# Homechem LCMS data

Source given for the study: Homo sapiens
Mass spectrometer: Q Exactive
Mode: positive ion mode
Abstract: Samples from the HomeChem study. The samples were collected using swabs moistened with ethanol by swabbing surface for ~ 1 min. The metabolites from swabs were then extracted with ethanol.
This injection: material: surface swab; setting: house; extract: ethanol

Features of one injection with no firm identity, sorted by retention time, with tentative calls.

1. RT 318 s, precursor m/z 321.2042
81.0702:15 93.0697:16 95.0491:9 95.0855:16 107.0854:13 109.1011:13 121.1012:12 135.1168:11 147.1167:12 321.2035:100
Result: Tentative composition C17H30NaO4+. This ion alone may not settle the call. Confidence 0.80.
Fragment ions: 81.0702 C6H9+ | 93.0697 C7H9+ | 95.0491 C6H7O+ | 95.0855 C7H11+ | 107.0854 C8H11+ | 109.1011 C8H13+ | 121.1012 C9H13+ | 135.1168 C10H15+ | 147.1167 C11H15+ | 321.2035 C17H30NaO4+ precursor

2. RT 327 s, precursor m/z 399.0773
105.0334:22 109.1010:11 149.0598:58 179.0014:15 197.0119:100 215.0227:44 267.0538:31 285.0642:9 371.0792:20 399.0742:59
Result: Low-mass fragments fit 109.1010 C8H13+. No confident formula. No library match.

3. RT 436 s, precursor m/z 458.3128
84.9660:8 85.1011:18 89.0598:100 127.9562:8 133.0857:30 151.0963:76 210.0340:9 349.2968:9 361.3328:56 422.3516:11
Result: Tentatively 2-[2-(2-pentadecoxyethoxy)ethoxy]ethyl hydrogen sulfate, CCCCCCCCCCCCCCCOCCOCCOCCOS(=O)(=O)O or a related isomer (C21H44O7S, [M+NH4]+). Likely class: Organic sulfuric acids and derivatives. Confidence 0.69.
Fragment ions: 85.1011 C6H13+ | 89.0598 C4H9O2+ | 133.0857 C6H13O3+ | 151.0963 C6H15O4+
Chance of each structure for C21H44O7S [M+NH4]+: 2-[2-(2-pentadecoxyethoxy)ethoxy]ethyl hydrogen sulfate, CCCCCCCCCCCCCCCOCCOCCOCCOS(=O)(=O)O: 0.69 | none of these: 0.31

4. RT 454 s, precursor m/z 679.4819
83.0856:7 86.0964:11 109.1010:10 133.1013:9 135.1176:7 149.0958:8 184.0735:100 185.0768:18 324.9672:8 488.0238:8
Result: Tentatively the lipid SM 33:6;O2 (C38H67N2O6P, [M+H]+). Confidence 0.67.
Fragment ions: 83.0856 C6H11+ | 86.0964 C5H12N+ | 109.1010 C8H13+ | 133.1013 C10H13+ | 135.1176 C10H15+ | 149.0958 C10H13O+ | 184.0735 C5H15NO4P+

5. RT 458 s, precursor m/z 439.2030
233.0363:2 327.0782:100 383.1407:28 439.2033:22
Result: Ion C26H32O4P+, likely [M+H]+ of C26H31O4P; structure open. Confidence 0.76.
Fragment ions: 327.0782 C18H16O4P+ | 383.1407 C22H24O4P+ | 439.2033 C26H32O4P+ precursor
Chance of each structure for C26H31O4P [M+H]+: bis(4-tert-butylphenyl) phenyl phosphate, CC(C)(C)c1ccc(OP(=O)(Oc2ccccc2)Oc2ccc(C(C)(C)C)cc2)cc1: 0.30 | bis(2-tert-butylphenyl) phenyl phosphate, CC(C)(C)c1ccccc1OP(=O)(Oc1ccccc1)Oc1ccccc1C(C)(C)C: 0.12 | (2,4-ditert-butylphenyl) diphenyl phosphate, CC(C)(C)c1ccc(OP(=O)(Oc2ccccc2)Oc2ccccc2)c(C(C)(C)C)c1: 0.03 | none of these: 0.55

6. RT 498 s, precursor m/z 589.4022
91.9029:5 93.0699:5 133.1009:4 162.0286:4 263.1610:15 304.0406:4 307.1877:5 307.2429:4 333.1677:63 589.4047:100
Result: Low-mass fragments fit 133.1009 C10H13+, 93.0699 C7H9+. No confident formula. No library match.

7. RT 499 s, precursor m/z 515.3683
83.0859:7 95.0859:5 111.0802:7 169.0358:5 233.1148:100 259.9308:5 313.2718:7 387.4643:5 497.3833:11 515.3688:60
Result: Tentative composition C30H52NaO5+. A better scan would help confirm this. Confidence 0.72.
Fragment ions: 83.0859 C6H11+ | 95.0859 C7H11+ | 111.0802 C7H11O+ | 233.1148 C12H18NaO3+ | 515.3688 C30H52NaO5+ precursor
